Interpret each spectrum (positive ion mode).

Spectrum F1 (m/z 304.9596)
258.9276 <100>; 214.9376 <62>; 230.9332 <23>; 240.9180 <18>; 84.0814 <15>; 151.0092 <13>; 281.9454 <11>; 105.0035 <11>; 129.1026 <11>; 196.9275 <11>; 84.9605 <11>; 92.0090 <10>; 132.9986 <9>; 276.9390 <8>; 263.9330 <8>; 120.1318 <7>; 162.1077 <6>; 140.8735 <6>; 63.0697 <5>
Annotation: Likely inorganic or metal-containing ion. (p = 0.80). It comes off at 1.6 min.

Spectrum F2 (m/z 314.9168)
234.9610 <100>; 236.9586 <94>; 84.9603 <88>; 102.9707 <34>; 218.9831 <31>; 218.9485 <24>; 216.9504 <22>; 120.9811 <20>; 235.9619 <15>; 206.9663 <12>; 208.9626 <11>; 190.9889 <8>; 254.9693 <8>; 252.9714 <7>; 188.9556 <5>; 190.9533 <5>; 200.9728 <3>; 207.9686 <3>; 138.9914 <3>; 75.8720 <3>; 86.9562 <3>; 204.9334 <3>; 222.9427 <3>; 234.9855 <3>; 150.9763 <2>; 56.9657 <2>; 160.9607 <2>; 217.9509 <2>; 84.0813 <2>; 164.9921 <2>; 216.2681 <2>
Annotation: Likely inorganic or metal-containing ion. (p = 0.80). It comes off at 1.6 min.

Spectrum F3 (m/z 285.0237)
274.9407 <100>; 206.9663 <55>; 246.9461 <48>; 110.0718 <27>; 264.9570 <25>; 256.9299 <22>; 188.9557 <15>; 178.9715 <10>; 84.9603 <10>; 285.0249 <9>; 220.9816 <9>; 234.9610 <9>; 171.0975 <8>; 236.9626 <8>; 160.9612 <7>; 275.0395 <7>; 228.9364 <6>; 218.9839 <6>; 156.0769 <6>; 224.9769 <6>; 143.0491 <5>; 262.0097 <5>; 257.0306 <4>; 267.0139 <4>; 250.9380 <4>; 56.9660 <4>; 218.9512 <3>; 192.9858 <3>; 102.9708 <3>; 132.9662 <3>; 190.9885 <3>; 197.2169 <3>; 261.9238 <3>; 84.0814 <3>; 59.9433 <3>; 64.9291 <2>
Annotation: Likely inorganic or metal-containing ion. (p = 0.65). It comes off at 1.6 min.

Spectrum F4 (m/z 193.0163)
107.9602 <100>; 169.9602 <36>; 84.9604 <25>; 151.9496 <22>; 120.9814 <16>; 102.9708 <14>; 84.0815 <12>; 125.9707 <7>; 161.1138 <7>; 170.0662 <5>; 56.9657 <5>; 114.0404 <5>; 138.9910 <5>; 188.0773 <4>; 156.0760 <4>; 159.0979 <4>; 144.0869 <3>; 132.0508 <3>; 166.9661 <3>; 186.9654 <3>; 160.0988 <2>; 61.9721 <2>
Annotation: Likely inorganic or metal-containing ion. (p = 0.65). It comes off at 1.6 min.

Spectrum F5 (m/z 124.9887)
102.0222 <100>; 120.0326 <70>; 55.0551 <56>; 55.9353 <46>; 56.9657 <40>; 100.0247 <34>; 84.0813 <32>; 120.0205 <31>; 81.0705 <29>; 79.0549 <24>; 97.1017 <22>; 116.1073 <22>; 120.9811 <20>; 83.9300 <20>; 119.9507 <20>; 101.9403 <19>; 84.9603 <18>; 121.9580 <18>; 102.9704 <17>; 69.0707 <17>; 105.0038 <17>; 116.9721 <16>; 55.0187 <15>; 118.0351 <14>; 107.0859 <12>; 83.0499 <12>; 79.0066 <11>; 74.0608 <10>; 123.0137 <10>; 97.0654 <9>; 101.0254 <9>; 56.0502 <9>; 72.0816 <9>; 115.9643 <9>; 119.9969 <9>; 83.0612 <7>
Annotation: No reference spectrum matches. No confident formula. It comes off at 1.6 min.

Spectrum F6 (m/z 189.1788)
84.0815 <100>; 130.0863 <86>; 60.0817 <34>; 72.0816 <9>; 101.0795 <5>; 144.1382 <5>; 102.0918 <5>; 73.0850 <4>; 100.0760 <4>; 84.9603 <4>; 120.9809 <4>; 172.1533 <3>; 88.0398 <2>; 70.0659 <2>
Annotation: [M+H]+ of C9H21N3O, probably N1-Acetylspermidine, CC(=O)NCCCNCCCCN. What was isolated is the M+1 isotope of that ion. (p = 0.78). It comes off at 1.7 min.

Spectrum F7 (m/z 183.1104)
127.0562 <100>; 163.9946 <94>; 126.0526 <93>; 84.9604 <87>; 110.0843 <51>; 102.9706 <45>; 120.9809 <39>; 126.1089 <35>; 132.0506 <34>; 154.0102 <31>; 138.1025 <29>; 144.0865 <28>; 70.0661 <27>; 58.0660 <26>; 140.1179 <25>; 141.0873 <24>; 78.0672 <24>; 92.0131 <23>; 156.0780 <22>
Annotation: Composition C7H16N2NaO2+; not identified further. This ion alone may not settle the call. Some main peaks are unassigned, so the spectrum may be mixed. It comes off at 1.7 min.

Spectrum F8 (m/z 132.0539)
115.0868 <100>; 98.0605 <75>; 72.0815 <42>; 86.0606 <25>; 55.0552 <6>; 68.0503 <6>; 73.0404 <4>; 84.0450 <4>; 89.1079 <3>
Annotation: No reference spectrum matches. No confident formula. Small ions: 86.0606 C4H8NO+. It comes off at 1.8 min.

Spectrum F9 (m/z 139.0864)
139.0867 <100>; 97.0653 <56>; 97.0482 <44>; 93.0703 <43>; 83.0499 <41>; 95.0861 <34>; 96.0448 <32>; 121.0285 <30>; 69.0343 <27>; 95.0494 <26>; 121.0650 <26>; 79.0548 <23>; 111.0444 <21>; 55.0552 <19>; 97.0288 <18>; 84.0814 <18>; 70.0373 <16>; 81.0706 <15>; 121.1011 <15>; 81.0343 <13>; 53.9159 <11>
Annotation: Ion C7H11N2O+, likely [M+H]+ of C7H10N2O; structure open. (p = 0.83). It comes off at 1.9 min.
Candidates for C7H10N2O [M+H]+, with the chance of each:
- 6,7-diazabicyclo[3.2.2]non-6-en-3-one, O=C1CC2CCC(C1)N=N2, p=9%
- 6,6-dimethyl-2,3-diazabicyclo[3.2.0]hept-2-en-7-one, CC1(C)C(=O)C2N=NCC21, p=7%
- 1-diazo-5-methylhex-4-en-2-one, CC(C)=CCC(=O)C=[N+]=[N-], p=3%
- not listed, p=81%

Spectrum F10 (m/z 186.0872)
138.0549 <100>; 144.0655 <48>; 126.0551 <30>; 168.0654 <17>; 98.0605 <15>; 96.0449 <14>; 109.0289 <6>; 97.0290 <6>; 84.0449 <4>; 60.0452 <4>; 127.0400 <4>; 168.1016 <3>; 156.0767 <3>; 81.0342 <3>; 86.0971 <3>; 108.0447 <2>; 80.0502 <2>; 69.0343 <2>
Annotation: Fragments: 144.0655 C6H10NO3+, 126.0551 C6H8NO2+, 98.0605 C5H8NO+. Composition C7H12N3O3+; not identified further. It comes off at 1.9 min.

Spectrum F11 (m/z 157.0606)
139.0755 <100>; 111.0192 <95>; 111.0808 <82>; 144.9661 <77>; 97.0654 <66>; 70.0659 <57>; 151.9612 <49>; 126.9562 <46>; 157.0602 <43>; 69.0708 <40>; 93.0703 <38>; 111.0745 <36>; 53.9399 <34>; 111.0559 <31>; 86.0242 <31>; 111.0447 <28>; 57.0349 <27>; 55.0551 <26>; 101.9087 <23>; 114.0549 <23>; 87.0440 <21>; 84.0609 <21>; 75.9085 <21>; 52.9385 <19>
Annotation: Best ion formula, uncertain: C6H9N2O3+. This ion alone may not settle the call. It comes off at 2.0 min.

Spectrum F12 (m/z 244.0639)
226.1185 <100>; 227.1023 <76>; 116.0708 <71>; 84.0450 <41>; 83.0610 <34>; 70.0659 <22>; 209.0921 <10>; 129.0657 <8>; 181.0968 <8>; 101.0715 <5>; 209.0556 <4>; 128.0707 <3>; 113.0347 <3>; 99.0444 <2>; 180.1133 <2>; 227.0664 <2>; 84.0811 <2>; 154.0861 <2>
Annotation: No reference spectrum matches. No confident formula. Small ions: 116.0708 C5H10NO2+, 84.0450 C4H6NO+. It comes off at 2.0 min.

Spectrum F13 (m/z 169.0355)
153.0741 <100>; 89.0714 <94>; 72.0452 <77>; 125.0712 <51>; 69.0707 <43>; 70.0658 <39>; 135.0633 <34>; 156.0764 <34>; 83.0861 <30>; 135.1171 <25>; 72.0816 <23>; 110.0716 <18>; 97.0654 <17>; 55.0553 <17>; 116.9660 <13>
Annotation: Composition C5H5N4O3+; not identified further. This scan alone may not settle the call. Some main peaks are unassigned, so the spectrum may be mixed. It comes off at 2.2 min.

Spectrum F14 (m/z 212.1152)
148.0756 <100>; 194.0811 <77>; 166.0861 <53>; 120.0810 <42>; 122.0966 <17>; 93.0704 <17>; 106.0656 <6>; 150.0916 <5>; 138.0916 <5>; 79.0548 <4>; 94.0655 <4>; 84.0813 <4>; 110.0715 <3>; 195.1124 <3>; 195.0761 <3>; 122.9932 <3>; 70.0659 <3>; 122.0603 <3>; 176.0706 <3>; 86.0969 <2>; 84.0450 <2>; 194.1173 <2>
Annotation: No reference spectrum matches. No confident formula. Small ions: 150.0916 C9H12NO+, 122.0966 C8H12N+, 120.0810 C8H10N+, 106.0656 C7H8N+, 93.0704 C7H9+. It comes off at 2.3 min.

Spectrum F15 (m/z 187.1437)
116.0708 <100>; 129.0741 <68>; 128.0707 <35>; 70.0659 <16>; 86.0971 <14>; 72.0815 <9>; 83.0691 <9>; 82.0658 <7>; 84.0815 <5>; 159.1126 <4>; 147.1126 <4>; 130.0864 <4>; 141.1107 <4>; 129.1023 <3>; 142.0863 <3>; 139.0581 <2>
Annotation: Best ion formula, uncertain: C9H19N2O2+. (p = 0.65). It comes off at 2.3 min.

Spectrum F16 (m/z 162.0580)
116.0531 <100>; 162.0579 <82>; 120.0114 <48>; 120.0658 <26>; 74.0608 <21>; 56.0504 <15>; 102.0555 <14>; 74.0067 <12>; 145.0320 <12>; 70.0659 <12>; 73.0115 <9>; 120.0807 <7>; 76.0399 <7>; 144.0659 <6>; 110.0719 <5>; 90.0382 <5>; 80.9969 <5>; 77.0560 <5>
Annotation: Assigned ions: 120.0114 C3H6NO2S+, 116.0531 C5H10NS+, 74.0608 C3H8NO+, 56.0504 C3H6N+. Tentatively S-allyl-L-cysteine, C=CCSCC(N)C(=O)O (C6H11NO2S, [M+H]+). Likely class: Carboxylic acids and derivatives. (p = 0.55). It comes off at 2.3 min.
Candidates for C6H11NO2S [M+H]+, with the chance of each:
- S-allyl-L-cysteine, C=CCSCC(N)C(=O)O, p=55%
- 6-methylthiomorpholine-3-carboxylic acid, CC1CNC(C(=O)O)CS1, p=5%
- 5-methylthiomorpholine-3-carboxylic acid, CC1CSCC(C(=O)O)N1, p=3%
- not listed, p=37%

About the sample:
Acquired on: Q Exactive
Method: iterative inclusion list acquisition
Material: sewage sludge
Study: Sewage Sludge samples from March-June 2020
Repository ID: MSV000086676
